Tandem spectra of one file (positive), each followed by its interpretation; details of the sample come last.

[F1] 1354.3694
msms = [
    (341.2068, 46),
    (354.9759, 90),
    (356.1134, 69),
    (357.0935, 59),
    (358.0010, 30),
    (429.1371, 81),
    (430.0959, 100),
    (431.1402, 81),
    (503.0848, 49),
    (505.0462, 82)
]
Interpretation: Likely siloxane background ion. A better scan would help confirm this. Confidence 0.93. Eluted at 1592 s.

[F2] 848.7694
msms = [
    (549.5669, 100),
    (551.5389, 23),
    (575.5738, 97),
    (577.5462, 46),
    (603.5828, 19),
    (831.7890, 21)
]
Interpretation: Tentative composition C53H102NO6+. Eluted at 1654 s.

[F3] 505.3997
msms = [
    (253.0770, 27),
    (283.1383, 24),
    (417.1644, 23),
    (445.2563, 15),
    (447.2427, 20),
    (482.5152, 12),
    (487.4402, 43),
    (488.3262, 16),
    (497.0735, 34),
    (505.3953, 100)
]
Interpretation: Likely siloxane background ion. A better scan would help confirm this. Confidence 0.93. Eluted at 1576 s.

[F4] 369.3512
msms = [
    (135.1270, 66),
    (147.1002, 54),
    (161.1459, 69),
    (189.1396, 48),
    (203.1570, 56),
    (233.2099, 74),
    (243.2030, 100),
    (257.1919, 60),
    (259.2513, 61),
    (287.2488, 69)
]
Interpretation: Tentative composition C27H45+. A better scan would help confirm this. Some main peaks are unassigned, so the spectrum may be mixed. Eluted at 1654 s.

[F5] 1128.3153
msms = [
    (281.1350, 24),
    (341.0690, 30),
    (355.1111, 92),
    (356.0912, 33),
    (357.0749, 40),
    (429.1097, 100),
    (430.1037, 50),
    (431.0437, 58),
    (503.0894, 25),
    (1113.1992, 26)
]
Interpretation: Likely siloxane background ion. A better scan would help confirm this. Confidence 0.93. Eluted at 1524 s.

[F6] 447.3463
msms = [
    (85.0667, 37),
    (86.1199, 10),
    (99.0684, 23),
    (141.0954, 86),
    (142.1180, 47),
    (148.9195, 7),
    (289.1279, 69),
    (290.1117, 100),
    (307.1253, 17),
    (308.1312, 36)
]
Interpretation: Composition C28H47O4+; not identified further. A better scan would help confirm this. Some main peaks are unassigned, so the spectrum may be mixed. Eluted at 1663 s.

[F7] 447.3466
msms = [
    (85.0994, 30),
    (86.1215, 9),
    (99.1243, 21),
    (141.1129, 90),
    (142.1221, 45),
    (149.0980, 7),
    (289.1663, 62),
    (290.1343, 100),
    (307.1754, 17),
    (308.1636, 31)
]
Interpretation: Tentative composition C28H47O4+. A better scan would help confirm this. Some main peaks are unassigned, so the spectrum may be mixed. Eluted at 1529 s.

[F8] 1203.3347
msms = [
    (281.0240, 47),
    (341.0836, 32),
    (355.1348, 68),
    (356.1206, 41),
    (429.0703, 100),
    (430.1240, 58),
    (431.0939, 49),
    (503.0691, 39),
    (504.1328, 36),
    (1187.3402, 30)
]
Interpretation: Likely siloxane background ion. A better scan would help confirm this. Confidence 0.93. Eluted at 1554 s.

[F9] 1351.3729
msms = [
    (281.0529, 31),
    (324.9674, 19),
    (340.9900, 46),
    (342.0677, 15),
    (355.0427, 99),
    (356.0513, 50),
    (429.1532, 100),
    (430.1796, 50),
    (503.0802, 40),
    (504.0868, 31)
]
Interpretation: Likely siloxane background ion. A better scan would help confirm this. Confidence 0.93. Eluted at 1590 s.

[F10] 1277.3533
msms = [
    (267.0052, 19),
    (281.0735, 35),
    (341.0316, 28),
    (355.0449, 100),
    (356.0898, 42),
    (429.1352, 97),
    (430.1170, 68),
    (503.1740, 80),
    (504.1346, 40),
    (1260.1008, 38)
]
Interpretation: Likely siloxane background ion. A better scan would help confirm this. Confidence 0.93. Eluted at 1573 s.

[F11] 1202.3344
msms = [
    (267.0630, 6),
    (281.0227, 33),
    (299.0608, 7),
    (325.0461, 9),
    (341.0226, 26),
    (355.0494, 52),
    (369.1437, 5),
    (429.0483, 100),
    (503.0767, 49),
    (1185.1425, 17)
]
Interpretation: Likely siloxane background ion. A better scan would help confirm this. Confidence 0.93. Eluted at 1554 s.

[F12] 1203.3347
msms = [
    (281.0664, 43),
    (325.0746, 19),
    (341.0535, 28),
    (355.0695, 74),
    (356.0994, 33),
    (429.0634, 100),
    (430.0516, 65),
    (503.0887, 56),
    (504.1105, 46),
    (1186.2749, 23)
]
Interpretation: Likely siloxane background ion. A better scan would help confirm this. Confidence 0.93. Eluted at 1554 s.

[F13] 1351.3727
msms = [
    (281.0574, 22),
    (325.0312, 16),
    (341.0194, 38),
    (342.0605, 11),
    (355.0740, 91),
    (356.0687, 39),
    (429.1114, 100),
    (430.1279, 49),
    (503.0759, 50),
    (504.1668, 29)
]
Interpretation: Likely siloxane background ion. A better scan would help confirm this. Confidence 0.93. Eluted at 1581 s.

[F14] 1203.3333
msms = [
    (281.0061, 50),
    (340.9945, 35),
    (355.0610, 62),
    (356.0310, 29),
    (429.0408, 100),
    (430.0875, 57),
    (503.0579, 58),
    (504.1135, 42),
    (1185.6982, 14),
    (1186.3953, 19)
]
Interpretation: Likely siloxane background ion. A better scan would help confirm this. Confidence 0.93. Eluted at 1545 s.

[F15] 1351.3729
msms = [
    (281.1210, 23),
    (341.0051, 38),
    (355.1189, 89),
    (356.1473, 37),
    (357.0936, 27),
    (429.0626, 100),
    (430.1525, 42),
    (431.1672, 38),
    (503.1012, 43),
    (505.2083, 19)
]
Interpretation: Likely siloxane background ion. A better scan would help confirm this. Confidence 0.93. Eluted at 1589 s.

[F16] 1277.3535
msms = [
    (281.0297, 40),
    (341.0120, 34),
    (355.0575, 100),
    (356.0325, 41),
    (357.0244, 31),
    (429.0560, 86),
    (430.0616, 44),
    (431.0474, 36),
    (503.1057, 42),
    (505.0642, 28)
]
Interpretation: Likely siloxane background ion. A better scan would help confirm this. Confidence 0.93. Eluted at 1563 s.

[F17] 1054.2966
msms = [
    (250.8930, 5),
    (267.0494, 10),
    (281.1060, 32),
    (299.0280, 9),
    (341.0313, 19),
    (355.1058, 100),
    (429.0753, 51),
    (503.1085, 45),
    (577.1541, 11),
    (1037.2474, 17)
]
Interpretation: Likely siloxane background ion. A better scan would help confirm this. Confidence 0.93. Eluted at 1510 s.

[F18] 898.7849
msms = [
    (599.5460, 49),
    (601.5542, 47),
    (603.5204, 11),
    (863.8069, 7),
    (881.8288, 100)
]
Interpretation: Tentative composition C57H104NO6+. Eluted at 1635 s.

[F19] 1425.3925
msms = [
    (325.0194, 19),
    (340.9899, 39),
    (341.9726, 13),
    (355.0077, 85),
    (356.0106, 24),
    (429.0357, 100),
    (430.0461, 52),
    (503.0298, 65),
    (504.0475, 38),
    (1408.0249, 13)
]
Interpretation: Likely siloxane background ion. A better scan would help confirm this. Confidence 0.93. Eluted at 1597 s.

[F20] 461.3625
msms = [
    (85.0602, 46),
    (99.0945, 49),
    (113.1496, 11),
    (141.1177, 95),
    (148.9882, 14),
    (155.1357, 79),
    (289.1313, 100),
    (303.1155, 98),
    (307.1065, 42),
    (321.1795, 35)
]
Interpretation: Composition C29H49O4+; not identified further. A better scan would help confirm this. Some main peaks are unassigned, so the spectrum may be mixed. Eluted at 1518 s.

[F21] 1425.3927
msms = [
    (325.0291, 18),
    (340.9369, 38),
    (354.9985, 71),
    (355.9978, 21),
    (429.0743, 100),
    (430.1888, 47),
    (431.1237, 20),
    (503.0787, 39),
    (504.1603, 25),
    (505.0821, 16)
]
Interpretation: Likely siloxane background ion. A better scan would help confirm this. Confidence 0.93. Eluted at 1606 s.

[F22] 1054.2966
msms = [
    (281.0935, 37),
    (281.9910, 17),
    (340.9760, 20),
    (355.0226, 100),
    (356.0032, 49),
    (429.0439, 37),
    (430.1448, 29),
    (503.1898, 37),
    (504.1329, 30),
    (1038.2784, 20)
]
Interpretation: Likely siloxane background ion. A better scan would help confirm this. Confidence 0.93. Eluted at 1509 s.

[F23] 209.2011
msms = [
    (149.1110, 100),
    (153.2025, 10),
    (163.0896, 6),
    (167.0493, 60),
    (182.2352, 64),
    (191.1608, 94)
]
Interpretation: Composition C13H25N2+; not identified further. A better scan would help confirm this. Some main peaks are unassigned, so the spectrum may be mixed. Eluted at 1609 s.

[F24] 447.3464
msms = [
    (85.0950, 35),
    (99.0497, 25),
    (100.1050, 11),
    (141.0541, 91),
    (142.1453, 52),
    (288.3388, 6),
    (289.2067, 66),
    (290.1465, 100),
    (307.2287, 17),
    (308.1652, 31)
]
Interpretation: Tentative composition C28H47O4+. Some main peaks are unassigned, so the spectrum may be mixed. Eluted at 1655 s.

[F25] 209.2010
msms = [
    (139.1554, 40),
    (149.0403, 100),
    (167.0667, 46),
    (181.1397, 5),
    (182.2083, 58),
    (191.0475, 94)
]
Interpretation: Composition C13H25N2+; not identified further. A better scan would help confirm this. Some main peaks are unassigned, so the spectrum may be mixed. Eluted at 1595 s.

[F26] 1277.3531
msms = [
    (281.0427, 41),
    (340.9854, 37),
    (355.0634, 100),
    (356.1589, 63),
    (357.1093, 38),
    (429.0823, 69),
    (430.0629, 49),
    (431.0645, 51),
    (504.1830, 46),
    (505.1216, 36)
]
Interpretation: Likely siloxane background ion. A better scan would help confirm this. Confidence 0.93. Eluted at 1571 s.

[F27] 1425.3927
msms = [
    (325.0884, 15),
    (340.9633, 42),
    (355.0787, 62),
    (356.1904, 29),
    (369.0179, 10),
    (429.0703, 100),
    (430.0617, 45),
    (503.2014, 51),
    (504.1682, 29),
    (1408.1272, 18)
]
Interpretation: Likely siloxane background ion. A better scan would help confirm this. Confidence 0.93. Eluted at 1606 s.

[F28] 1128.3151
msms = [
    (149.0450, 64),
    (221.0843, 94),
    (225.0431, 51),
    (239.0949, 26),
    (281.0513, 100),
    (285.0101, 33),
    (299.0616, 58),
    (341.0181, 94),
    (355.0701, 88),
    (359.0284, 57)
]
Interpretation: Fragments with one fitting formula: 149.0450 C5H9O5+. Eluted at 1523 s.

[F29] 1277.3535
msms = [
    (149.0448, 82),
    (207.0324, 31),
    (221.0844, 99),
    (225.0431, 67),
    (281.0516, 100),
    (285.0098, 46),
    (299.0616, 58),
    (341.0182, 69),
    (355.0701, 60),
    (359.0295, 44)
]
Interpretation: Fragments with one fitting formula: 149.0448 C5H9O5+. Eluted at 1562 s.

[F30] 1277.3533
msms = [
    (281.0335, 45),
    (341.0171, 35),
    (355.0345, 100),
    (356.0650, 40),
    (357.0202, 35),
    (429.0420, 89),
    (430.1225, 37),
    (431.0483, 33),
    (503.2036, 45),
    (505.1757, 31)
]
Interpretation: Likely siloxane background ion. A better scan would help confirm this. Confidence 0.93. Eluted at 1573 s.

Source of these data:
Mass spectrometer: LTQ Velos ETD
Sample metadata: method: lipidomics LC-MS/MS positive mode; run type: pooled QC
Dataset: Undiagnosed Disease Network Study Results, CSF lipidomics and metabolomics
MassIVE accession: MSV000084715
